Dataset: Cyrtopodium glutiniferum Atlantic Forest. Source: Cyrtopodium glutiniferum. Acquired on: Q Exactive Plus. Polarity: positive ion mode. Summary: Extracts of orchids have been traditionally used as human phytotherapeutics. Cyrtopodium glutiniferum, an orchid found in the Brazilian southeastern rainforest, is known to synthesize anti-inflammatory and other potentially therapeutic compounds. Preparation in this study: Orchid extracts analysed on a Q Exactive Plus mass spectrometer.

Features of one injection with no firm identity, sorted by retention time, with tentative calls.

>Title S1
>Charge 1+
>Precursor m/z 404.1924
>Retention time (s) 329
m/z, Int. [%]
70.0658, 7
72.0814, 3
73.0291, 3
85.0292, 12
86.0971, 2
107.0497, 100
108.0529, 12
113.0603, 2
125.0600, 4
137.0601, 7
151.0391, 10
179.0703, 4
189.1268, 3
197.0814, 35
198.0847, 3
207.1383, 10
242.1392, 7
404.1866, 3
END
Ion formula probably C18H30NO9+. Estimated probability 0.64.
Assigned peaks: 85.0292: C4H5O2+; 107.0497: C7H7O+; 137.0601: C8H9O2+; 151.0391: C8H7O3+; 197.0814: C10H13O4+; 207.1383: C13H19O2+ (C5H11NO7 lost); 242.1392: C12H20NO4+ (C6H10O5 lost)

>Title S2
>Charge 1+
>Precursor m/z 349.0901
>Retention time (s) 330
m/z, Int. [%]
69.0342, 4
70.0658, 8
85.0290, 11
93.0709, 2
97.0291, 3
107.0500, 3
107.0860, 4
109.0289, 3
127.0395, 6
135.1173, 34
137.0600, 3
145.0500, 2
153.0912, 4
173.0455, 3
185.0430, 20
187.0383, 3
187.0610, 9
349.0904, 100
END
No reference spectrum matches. No confident formula. Small ions: 173.0455 C7H9O5+, 135.1173 C10H15+, 127.0395 C6H7O3+, 109.0289 C6H5O2+, 107.0860 C8H11+, 107.0500 C7H7O+, 97.0291 C5H5O2+, 93.0709 C7H9+, 85.0290 C4H5O2+, 70.0658 C4H8N+, 69.0342 C4H5O+.

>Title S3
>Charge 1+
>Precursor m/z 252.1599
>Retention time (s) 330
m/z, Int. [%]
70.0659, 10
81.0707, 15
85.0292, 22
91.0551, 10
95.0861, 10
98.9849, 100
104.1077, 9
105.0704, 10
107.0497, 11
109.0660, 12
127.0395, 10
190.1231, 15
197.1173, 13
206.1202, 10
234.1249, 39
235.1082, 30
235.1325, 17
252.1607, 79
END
Ion formula probably C14H22NO3+.

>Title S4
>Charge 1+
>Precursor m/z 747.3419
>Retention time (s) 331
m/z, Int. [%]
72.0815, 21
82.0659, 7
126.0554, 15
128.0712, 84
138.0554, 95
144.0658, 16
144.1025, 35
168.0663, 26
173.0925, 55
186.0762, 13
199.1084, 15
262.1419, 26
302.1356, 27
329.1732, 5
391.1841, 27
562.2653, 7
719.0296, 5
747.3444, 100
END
C31H51N6O15+; most likely C31H50N6O15 as [M+H]+. No structure assigned. Estimated probability 0.74.
Assigned peaks: 72.0815: C4H10N+; 82.0659: C5H8N+; 126.0554: C6H8NO2+; 128.0712: C6H10NO2+; 138.0554: C7H8NO2+; 144.0658: C6H10NO3+; 144.1025: C7H14NO2+; 168.0663: C8H10NO3+; 173.0925: C7H13N2O3+; 186.0762: C8H12NO4+; 199.1084: C9H15N2O3+; 262.1419: C10H20N3O5+; 302.1356: C12H20N3O6+; 747.3444: C31H51N6O15+ precursor

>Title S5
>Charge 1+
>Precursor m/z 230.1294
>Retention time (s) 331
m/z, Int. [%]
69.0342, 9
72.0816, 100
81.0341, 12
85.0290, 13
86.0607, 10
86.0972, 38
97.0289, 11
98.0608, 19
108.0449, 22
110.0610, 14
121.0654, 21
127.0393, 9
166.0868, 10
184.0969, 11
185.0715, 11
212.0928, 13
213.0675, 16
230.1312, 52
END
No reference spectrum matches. Ranked ion formulas (unconfirmed): C13H16N3O+, score 0.74. The first would be C13H15N3O as [M+H]+. If C13H16N3O+: fragments: 185.0715 C11H9N2O+, 121.0654 C8H9O+, 110.0610 C6H8NO+, 108.0449 C6H6NO+, 98.0608 C5H8NO+, 86.0972 C5H12N+, 86.0607 C4H8NO+, 81.0341 C5H5O+, 72.0816 C4H10N+, 69.0342 C4H5O+. Losses from the precursor: C2H7N to 185.0715.

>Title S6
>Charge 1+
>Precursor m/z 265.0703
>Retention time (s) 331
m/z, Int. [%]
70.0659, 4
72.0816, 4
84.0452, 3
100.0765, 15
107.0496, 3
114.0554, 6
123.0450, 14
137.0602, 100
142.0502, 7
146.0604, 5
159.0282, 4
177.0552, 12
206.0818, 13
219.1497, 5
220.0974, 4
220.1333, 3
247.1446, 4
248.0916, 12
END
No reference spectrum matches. No confident formula. Small ions: 146.0604 C9H8NO+, 142.0502 C6H8NO3+, 123.0450 C7H7O2+, 114.0554 C5H8NO2+, 100.0765 C5H10NO+.

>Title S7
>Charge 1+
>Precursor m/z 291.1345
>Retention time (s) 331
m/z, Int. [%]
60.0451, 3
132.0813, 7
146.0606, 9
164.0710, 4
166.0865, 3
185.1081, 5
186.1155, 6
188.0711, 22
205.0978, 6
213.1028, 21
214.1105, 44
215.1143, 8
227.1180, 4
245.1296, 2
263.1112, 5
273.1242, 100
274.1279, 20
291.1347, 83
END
Tentatively O=C(O)CCCNC(Cc1c[nH]c2ccccc12)C(=O)O or a related isomer (C15H18N2O4, [M+H]+). Estimated probability 0.64.
Candidates for C15H18N2O4 [M+H]+, with the chance of each: CC(CC(=O)O)NC(Cc1c[nH]c2ccccc12)C(=O)O (30%); O=C(O)CCCNC(Cc1c[nH]c2ccccc12)C(=O)O (30%); O=C(O)CCC(NCCc1c[nH]c2ccccc12)C(=O)O (8%); none of these (32%)
Assigned peaks: 132.0813: C9H10N+ (C6H9NO4 lost); 146.0606: C9H8NO+ (C6H11NO3 lost); 185.1081: C12H13N2+ (C3H6O4 lost); 188.0711: C11H10NO2+ (C4H9NO2 lost); 205.0978: C11H13N2O2+ (C4H6O2 lost); 213.1028: C13H13N2O+ (C2H6O3 lost); 214.1105: C13H14N2O+•; 273.1242: C15H17N2O3+ (H2O lost); 291.1347: C15H19N2O4+ precursor

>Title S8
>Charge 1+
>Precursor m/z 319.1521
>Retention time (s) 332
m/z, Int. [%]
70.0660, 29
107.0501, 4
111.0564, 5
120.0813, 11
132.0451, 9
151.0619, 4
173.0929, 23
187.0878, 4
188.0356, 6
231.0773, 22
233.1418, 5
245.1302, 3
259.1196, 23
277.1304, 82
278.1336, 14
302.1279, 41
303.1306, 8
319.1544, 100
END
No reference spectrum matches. No confident formula. Small ions: 173.0929 C7H13N2O3+, 120.0813 C8H10N+, 111.0564 C5H7N2O+, 107.0501 C7H7O+, 70.0660 C4H8N+.
